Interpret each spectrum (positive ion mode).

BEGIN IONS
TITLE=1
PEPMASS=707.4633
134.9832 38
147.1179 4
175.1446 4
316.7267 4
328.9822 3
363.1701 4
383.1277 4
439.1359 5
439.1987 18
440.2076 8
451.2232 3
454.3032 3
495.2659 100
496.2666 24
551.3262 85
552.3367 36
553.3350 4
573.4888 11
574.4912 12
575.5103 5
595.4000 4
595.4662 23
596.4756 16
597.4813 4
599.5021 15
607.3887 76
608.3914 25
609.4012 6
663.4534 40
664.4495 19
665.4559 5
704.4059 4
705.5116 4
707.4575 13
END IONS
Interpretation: Ion formula probably C38H69NaO8P+. This scan alone may not settle the call. Some main peaks are unassigned, so the spectrum may be mixed. It comes off at 15.6 min.

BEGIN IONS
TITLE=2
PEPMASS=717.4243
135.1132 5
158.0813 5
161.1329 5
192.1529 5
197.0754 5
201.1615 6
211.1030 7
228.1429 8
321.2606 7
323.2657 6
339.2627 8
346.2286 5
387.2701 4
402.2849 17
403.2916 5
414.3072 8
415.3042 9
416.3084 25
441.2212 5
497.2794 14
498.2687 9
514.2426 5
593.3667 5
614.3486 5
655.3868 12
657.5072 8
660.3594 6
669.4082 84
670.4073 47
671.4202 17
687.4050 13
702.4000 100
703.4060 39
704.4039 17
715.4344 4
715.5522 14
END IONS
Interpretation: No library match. Formula candidates: C46H57N2O5+ (score 0.15, explains 81%). Mass differences fit CH2O2 to 671.4202. It comes off at 15.6 min.

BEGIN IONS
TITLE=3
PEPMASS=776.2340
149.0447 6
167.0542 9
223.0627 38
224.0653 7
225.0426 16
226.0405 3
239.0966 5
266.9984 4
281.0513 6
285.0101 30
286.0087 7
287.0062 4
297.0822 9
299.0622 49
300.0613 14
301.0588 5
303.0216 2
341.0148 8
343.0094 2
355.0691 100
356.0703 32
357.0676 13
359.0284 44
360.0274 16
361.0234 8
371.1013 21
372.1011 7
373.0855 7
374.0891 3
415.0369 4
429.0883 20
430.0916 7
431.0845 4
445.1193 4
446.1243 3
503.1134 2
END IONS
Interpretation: Likely siloxane background ion. (p = 0.95). It comes off at 15.7 min.

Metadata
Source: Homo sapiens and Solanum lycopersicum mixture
Mass spectrometer: maXis
Material: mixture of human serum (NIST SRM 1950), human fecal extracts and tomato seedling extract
Serum percent: 20
Extract: 70/30 methanol/water, SPE Oasis HLB
Title: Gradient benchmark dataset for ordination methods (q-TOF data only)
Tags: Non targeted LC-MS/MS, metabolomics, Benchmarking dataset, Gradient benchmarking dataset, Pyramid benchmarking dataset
